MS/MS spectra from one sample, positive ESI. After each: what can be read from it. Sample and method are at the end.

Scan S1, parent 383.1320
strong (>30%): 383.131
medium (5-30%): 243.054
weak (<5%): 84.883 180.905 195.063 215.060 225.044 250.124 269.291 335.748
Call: Best ion formula, uncertain: C16H24NaO9+. A better scan would help confirm this. RT = 1.1 min

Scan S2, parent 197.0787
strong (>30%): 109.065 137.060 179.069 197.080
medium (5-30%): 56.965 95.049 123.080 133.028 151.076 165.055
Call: Best ion formula, uncertain: C8H14NaO4+. This ion alone may not settle the call. RT = 1.1 min.
Peak formulas, by exact mass: 95.049: C6H7O+ loss of C2H7NaO3; 109.065: C7H9O+ loss of CH5NaO3; 137.060: C8H9O2+ loss of H5NaO2; 197.080: precursor

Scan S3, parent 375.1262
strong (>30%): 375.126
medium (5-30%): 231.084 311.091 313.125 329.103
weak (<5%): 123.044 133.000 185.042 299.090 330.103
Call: Best ion formula, uncertain: C14H24NaO10+. This ion alone may not settle the call. RT = 1.1 min

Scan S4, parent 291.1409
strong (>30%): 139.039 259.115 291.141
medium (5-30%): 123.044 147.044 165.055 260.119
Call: Best ion formula, uncertain: C11H24NaO7+. This ion alone may not settle the call. RT = 1.1 min.
Peak formulas, by exact mass: 123.044: C7H7O2+ loss of C4H17NaO5; 139.039: C7H7O3+ loss of C4H17NaO4; 259.115: C10H20NaO6+ loss of CH4O; 291.141: precursor

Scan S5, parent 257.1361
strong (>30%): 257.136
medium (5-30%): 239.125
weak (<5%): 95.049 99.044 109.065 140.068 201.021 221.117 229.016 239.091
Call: Mass differences fit H2O to 239.125. No confident formula. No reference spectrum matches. RT = 1.2 min

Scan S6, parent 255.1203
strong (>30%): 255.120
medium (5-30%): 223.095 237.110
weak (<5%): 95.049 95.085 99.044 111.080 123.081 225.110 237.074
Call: Mass differences fit H2O to 237.110, CH2O to 225.110, CH4O to 223.095. Low-mass fragments fit 111.080 C7H11O+, 99.044 C5H7O2+, 95.085 C7H11+. No confident formula. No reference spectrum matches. RT = 1.2 min

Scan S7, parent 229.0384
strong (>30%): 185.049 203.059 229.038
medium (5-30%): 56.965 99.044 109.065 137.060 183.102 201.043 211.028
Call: Likely metal adduct ion. RT = 1.2 min

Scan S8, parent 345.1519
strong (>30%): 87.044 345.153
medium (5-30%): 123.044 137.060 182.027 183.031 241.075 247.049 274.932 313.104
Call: Low-mass fragments fit 137.060 C8H9O2+, 123.044 C7H7O2+, 87.044 C4H7O2+. No confident formula. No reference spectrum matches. RT = 1.2 min

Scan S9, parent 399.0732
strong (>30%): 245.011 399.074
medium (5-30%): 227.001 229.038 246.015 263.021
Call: Formula candidates: C19H16N2O6P+ 0.08. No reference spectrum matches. RT = 1.2 min

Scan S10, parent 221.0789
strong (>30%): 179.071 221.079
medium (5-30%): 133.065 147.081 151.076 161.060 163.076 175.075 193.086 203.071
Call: Best ion formula, uncertain: C10H14NaO4+. This ion alone may not settle the call. RT = 1.2 min.
Peak formulas, by exact mass: 133.065: C9H9O+ loss of CH5NaO3; 147.081: C10H11O+ loss of H3NaO3; 151.076: C9H11O2+ loss of CH3NaO2; 161.060: C10H9O2+ loss of H5NaO2; 163.076: C10H11O2+ loss of H3NaO2; 179.071: C10H11O3+ loss of H3NaO; 221.079: precursor

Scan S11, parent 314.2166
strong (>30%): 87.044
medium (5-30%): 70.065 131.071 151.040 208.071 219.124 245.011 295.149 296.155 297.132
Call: Low-mass fragments fit 87.044 C4H7O2+, 70.065 C4H8N+. No confident formula. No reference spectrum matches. RT = 1.2 min

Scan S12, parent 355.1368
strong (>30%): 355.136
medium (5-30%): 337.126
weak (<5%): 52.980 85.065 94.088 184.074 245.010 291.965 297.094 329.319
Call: Mass differences fit H2O to 337.126. Low-mass fragments fit 85.065 C5H9O+. No confident formula. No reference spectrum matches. RT = 1.3 min

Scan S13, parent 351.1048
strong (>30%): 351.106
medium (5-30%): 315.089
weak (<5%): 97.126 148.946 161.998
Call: Best ion formula, uncertain: C15H20NaO8+. A better scan would help confirm this. RT = 1.3 min

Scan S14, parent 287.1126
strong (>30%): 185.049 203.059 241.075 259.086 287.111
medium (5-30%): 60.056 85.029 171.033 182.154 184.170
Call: Low-mass fragments fit 85.029 C4H5O2+. No confident formula. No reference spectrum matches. RT = 1.3 min

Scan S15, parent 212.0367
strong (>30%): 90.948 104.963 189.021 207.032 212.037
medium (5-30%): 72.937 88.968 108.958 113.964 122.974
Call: Likely iron adduct ion: FeC8H14NO2+. RT = 1.4 min

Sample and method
Mass spectrometer: Q Exactive
Study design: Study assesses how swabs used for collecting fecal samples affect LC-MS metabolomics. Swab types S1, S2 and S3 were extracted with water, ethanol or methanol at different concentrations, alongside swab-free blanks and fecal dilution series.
Run type: blank
Method: C18 RP-UHPLC Q Exactive positive
Project: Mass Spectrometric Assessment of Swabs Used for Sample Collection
Tags: Swab, metabolomics, GNPS, feces
